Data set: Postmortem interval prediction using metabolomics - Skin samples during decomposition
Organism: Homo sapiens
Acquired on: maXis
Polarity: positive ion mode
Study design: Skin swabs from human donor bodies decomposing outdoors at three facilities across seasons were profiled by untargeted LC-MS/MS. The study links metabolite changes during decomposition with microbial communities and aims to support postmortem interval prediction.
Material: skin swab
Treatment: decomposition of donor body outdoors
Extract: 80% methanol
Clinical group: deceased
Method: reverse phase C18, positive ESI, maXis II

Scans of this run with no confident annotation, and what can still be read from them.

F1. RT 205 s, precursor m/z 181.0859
95.0780,14;
101.0592,7 C5H9O2+;
105.0023,7;
105.0319,100 C7H5O+;
106.0276,5;
106.0406,8;
107.0707,7;
120.0564,14;
122.0680,7;
123.0383,11;
124.0493,5;
152.0862,12;
163.0568,15;
163.0794,29;
179.0031,13
Call: Ion C10H13O3+, likely [M+H]+ of C10H12O3; structure open. Likely class: Benzene and substituted derivatives. A better scan would help confirm this. Confidence 0.92.
Chance of each structure for C10H12O3 [M+H]+: 3-hydroxypropyl benzoate, O=C(OCCCO)c1ccccc1, p=39% | 2-hydroxypropyl benzoate, CC(O)COC(=O)c1ccccc1, p=15% | something else, p=46%

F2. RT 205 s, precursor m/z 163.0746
86.9813,3;
105.0339,33 C7H5O+;
122.0164,6;
163.0751,100 precursor
Call: Ion C10H11O2+, likely [M+H]+ of C10H10O2; structure open. Confidence 0.86.
Chance of each structure for C10H10O2 [M+H]+: Allyl benzoate, C=CCOC(=O)c1ccccc1, p=35% | Benzoylacetone, CC(=O)CC(=O)c1ccccc1, p=10% | 1-(7-methoxycyclohepta-1,3,4,6-tetraen-1-yl)ethanone, COC1=CC=C=CC=C1C(C)=O, p=10% | something else, p=45%

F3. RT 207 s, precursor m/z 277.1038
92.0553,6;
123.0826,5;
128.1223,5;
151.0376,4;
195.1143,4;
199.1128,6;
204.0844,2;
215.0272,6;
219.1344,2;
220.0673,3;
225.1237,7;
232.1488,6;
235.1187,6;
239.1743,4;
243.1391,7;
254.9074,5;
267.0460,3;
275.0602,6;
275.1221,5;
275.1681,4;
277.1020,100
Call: Composition C13H18NaO5+; not identified further. Another ion of the same compound would help confirm this.

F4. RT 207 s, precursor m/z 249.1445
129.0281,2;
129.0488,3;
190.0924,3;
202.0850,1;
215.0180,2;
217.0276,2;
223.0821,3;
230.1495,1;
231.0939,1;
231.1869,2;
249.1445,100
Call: Ion formula probably C13H22NaO3+. Another ion of the same compound would help confirm this.

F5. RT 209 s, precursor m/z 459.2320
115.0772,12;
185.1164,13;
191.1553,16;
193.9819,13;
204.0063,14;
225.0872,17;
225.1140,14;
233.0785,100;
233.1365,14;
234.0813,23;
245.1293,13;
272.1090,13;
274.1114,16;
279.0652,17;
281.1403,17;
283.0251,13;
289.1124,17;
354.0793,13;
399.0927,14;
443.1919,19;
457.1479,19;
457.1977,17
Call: Ion formula probably C26H35O7+. A better scan would help confirm this. Some main peaks are unassigned, so the spectrum may be mixed.

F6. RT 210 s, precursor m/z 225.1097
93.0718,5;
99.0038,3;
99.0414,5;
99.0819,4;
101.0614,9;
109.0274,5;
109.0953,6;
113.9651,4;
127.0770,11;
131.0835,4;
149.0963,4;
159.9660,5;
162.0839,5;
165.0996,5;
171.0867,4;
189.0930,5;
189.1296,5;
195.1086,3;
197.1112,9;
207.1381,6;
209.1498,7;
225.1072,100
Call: Low-mass fragments fit 127.0770 C7H11O2+, 101.0614 C5H9O2+, 99.0819 C6H11O+.

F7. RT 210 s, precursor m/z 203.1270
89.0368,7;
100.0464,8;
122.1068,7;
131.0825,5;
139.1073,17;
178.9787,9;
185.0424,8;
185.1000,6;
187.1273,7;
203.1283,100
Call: Composition C10H19O4+; not identified further. A better scan would help confirm this.

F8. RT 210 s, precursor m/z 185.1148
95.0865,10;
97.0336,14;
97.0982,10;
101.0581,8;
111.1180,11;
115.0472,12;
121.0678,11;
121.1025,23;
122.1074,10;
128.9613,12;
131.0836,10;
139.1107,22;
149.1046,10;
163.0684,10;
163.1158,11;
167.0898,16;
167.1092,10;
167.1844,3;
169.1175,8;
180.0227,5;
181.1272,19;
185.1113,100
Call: Neutral losses: CH2O2 to 139.1107, 3 H2O to 131.0836.

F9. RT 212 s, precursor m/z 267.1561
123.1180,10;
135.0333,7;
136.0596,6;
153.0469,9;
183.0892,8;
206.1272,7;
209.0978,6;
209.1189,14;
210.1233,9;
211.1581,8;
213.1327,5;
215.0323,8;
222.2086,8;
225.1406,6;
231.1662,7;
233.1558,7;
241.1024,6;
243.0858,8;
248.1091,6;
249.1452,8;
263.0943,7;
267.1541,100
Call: Neutral losses: H2O to 249.1452. Low-mass fragments fit 123.1180 C9H15+.

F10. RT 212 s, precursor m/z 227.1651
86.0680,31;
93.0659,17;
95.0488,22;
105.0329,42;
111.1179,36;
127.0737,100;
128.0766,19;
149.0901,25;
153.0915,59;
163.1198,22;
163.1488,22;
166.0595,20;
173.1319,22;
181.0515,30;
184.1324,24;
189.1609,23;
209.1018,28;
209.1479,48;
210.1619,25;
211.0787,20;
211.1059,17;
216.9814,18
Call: Ion formula probably C13H23O3+. A better scan would help confirm this.

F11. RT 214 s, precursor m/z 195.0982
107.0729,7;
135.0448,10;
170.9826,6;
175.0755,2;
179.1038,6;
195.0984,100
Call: Composition C9H16NaO3+; not identified further. Another ion of the same compound would help confirm this.

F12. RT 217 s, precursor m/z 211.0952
98.9796,3;
105.0329,29 C7H5O+ benzoyl;
105.0610,3;
106.0256,2;
106.0391,3;
121.0752,2;
125.1043,2;
131.9800,2;
138.1514,3;
147.1086,2;
148.9554,2;
149.0601,100 C9H9O2+ (*CCOC(=O)c1ccccc1);
150.0435,5;
150.0632,8;
153.0886,1;
155.0317,2;
165.0595,2;
173.1179,3;
175.1093,3;
183.1043,2;
195.1367,2;
211.0976,17 precursor
Call: Likely 2-(2-Hydroxyethoxy)ethyl benzoate, O=C(OCCOCCO)c1ccccc1 (C11H14O4, [M+H]+). Likely class: Benzene and substituted derivatives. A better scan would help confirm this. Confidence 0.77.
Chance of each structure for C11H14O4 [M+H]+: 2-(2-Hydroxyethoxy)ethyl benzoate, O=C(OCCOCCO)c1ccccc1, p=77% | something else, p=23%

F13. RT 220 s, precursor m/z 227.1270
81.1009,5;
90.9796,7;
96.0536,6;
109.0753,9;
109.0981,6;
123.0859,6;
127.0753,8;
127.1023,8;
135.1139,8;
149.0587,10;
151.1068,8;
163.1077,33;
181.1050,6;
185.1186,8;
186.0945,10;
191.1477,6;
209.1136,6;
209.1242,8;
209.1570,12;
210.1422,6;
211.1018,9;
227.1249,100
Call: Neutral losses: C2H2O to 185.1186.

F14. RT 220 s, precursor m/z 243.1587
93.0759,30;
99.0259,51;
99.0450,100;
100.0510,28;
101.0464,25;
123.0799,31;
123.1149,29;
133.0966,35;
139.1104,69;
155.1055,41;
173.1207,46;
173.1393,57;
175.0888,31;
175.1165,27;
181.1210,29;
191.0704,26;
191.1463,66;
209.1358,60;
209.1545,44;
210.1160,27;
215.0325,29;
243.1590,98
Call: Ion formula probably C13H23O4+. A better scan would help confirm this. Some main peaks are unassigned, so the spectrum may be mixed.

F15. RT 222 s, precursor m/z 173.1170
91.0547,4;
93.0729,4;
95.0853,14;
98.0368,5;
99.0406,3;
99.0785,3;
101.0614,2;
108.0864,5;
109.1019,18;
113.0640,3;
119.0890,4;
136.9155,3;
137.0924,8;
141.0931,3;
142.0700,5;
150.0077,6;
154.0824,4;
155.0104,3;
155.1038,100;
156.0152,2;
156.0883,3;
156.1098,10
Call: Composition C9H17O3+; not identified further. A better scan would help confirm this.

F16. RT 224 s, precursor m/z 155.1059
85.0278,8 C4H5O2+;
93.0729,20;
95.0453,7;
95.0666,8;
95.0864,66 C7H11+;
96.0850,6;
99.0434,10 C5H7O2+;
109.0133,4;
109.1029,22 C8H13+;
113.0650,9;
113.9662,6;
119.0872,27 C9H11+;
120.0916,9;
123.0200,3;
137.0322,8;
137.0921,31;
138.1036,7;
155.1059,100 precursor
Call: Ion C9H15O2+, likely [M+H]+ of C9H14O2; structure open. A better scan would help confirm this. Confidence 0.72.
Chance of each structure for C9H14O2 [M+H]+: Octahydrocoumarin, trans-(-)-, O=C1CCC2CCCCC2O1, p=35% | 5-(1,2-dimethylcyclopropyl)oxolan-2-one, CC1CC1(C)C1CCC(=O)O1, p=6% | 9-methyl-1-oxaspiro[4.4]nonan-2-one, CC1CCCC12CCC(=O)O2, p=4% | Godecke, O=C1CC2(CCCCC2)CO1, p=3% | something else, p=52%

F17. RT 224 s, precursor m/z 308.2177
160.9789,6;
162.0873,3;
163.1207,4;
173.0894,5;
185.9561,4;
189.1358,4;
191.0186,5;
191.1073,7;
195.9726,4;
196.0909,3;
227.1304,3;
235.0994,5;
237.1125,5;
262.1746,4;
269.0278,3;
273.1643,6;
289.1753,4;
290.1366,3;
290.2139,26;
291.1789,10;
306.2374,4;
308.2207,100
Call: Ion formula probably C18H30NO3+. A better scan would help confirm this.

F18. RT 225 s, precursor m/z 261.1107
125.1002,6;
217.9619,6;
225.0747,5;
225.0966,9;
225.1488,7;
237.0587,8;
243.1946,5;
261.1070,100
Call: Ion formula probably C13H18NaO4+. Another ion of the same compound would help confirm this.

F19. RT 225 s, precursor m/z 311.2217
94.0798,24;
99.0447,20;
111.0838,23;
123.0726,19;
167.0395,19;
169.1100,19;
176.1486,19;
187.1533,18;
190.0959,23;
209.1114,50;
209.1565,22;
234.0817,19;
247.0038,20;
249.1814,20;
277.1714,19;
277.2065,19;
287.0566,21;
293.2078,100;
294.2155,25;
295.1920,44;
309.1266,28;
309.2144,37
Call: Ion formula probably C18H31O4+. A better scan would help confirm this. Some main peaks are unassigned, so the spectrum may be mixed.

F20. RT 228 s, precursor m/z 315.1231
93.0702,2;
105.0334,12 C7H5O+ benzoyl;
106.0362,4;
111.0823,1;
149.0605,100 C9H9O2+ (*CCOC(=O)c1ccccc1);
150.0609,14;
151.0668,4;
154.1273,1;
172.0953,2;
183.1087,2;
199.1275,2;
209.1112,3;
214.9835,2;
247.1098,2;
256.0944,1;
273.0638,2;
279.1711,1;
281.1828,2;
284.0718,2;
291.0876,1;
296.1812,1;
311.1160,1
Call: Likely Diethylene glycol dibenzoate, O=C(OCCOCCOC(=O)c1ccccc1)c1ccccc1 (C18H18O5, [M+H]+). Confidence 0.86.
Chance of each structure for C18H18O5 [M+H]+: Diethylene glycol dibenzoate, O=C(OCCOCCOC(=O)c1ccccc1)c1ccccc1, p=86% | something else, p=14%

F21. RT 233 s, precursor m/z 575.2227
155.0901,4;
229.1375,4;
233.0791,10;
261.1091,15 C13H18NaO4+;
261.1442,5 C14H22NaO3+;
262.1065,9;
263.0972,3;
265.1466,3;
337.1066,54;
338.0962,7;
339.1586,4;
342.9406,3;
349.1496,3;
361.1518,4 C16H25O9+;
363.1759,4;
365.0768,7;
365.1332,100 C20H22NaO5+;
366.1399,26;
367.1418,6;
389.0919,3;
421.2032,3;
431.9180,4
Call: Ion C31H36NaO9+, likely [M+Na]+ of C31H36O9; structure open. Confidence 0.73.

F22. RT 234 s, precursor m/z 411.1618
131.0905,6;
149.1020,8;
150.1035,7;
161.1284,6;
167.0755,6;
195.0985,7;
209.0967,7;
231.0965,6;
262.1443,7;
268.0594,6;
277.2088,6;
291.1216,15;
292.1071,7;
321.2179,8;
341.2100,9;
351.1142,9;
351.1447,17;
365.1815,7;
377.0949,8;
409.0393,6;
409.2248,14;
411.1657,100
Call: Neutral losses: C2H4O2 to 351.1447, C6H12O6 to 231.0965.
